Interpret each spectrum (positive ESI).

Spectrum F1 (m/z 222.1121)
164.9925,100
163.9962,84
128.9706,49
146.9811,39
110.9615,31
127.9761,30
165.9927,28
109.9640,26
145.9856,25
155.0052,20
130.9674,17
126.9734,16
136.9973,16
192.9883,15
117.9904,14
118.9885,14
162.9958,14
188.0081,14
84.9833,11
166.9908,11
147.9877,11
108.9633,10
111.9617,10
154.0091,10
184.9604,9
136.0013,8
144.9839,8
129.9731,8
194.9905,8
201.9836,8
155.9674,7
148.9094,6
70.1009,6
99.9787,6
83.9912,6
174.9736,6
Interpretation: Best ion formula, uncertain: C12H16NO3+. Much of the strong signal is not assigned to this ion. Elutes at 0.1 min.

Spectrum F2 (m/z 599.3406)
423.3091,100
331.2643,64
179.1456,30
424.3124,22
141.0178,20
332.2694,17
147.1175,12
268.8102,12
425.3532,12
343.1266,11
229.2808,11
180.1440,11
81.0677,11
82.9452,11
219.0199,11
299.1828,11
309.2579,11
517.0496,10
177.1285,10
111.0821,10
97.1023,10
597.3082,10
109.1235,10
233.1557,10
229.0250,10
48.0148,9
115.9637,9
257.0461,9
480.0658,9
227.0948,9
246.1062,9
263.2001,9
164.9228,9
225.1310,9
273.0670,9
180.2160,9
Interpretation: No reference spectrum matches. No formula scored well. Neutral losses: C6H8O6 to 423.3091. Low-mass fragments fit 147.1175 C11H15+. Elutes at 5.9 min.

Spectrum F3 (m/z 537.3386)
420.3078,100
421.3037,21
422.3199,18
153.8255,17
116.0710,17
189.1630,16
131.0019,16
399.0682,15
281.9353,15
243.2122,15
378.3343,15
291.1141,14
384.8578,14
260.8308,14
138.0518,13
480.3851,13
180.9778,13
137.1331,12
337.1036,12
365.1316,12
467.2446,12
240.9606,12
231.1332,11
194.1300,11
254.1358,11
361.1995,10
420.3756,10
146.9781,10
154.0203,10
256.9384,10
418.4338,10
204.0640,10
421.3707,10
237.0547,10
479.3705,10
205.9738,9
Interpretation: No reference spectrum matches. No formula scored well. Low-mass fragments fit 137.1331 C10H17+, 116.0710 C5H10NO2+. Elutes at 5.9 min.

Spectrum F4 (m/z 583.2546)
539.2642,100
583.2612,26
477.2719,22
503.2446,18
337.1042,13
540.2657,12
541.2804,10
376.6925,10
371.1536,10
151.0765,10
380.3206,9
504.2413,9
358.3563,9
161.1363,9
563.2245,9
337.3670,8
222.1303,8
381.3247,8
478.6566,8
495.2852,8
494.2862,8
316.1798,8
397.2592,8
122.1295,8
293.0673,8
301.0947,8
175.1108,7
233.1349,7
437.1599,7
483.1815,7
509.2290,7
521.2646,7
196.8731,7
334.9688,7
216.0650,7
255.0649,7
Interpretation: Best ion formula, uncertain: C33H35N4O6+. Elutes at 6.5 min.
Fragment ions: 583.2612 C33H35N4O6+ (precursor) | 539.2642 C32H35N4O4+ (CO2 lost) | 437.1599 C26H21N4O3+ | 371.1536 C27H19N2+ | 337.1042 C18H15N3O4+• | 316.1798 C21H22N3+ | 293.0673 C15H9N4O3+ | 255.0649 C15H11O4+ | 216.0650 C12H10NO3+

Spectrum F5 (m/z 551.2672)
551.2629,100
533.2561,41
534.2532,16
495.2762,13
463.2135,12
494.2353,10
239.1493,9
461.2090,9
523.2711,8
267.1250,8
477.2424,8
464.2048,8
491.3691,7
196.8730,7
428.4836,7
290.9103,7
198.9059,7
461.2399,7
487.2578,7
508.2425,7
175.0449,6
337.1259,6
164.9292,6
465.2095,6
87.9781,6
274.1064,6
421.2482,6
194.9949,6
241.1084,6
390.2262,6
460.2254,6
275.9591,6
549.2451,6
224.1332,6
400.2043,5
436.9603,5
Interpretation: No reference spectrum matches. No formula scored well. Neutral losses: H2O to 533.2561, CO to 523.2711. Elutes at 7.6 min.

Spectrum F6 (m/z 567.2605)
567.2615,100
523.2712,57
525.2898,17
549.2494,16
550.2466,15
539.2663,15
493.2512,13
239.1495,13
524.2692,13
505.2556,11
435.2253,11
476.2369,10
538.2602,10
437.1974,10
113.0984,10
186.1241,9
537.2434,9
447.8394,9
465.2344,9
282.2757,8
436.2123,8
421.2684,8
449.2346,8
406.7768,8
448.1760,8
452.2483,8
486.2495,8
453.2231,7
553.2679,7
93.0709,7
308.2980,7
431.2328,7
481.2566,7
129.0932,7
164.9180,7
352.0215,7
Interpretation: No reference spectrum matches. No formula scored well. Neutral losses: H2O to 549.2494, CO to 539.2663, CO2 to 523.2712. Elutes at 7.7 min.

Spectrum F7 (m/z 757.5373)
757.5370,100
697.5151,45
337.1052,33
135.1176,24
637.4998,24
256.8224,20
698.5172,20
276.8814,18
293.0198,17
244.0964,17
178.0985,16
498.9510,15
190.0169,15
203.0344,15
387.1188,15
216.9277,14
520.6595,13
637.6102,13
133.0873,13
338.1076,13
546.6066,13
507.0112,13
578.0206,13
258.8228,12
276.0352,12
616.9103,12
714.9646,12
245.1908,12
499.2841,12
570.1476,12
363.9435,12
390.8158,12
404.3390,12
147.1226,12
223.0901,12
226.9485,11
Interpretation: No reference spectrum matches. No formula scored well. Neutral losses: C2H4O2 to 697.5151. Low-mass fragments fit 135.1176 C10H15+. Elutes at 9.6 min.

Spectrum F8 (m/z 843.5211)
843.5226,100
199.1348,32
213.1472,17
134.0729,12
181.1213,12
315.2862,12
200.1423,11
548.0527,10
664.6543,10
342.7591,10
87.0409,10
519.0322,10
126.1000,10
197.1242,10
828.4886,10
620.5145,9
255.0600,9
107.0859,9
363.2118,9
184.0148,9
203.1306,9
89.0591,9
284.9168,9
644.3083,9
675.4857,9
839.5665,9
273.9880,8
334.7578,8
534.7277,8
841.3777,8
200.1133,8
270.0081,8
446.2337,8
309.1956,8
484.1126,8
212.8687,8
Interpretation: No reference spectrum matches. No formula scored well. Low-mass fragments fit 107.0859 C8H11+, 89.0591 C4H9O2+. Elutes at 9.8 min.

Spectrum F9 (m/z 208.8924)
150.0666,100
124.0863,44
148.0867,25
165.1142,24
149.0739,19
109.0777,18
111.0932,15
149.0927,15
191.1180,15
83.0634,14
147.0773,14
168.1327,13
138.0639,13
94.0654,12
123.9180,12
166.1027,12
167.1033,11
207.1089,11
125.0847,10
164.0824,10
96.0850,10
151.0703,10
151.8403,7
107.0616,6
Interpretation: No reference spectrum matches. No formula scored well. Elutes at 11.1 min.

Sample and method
Source given for the study: Porites
MS platform: maXis
Method: maXis QTOF
Study: Coral Interface Metabolomics
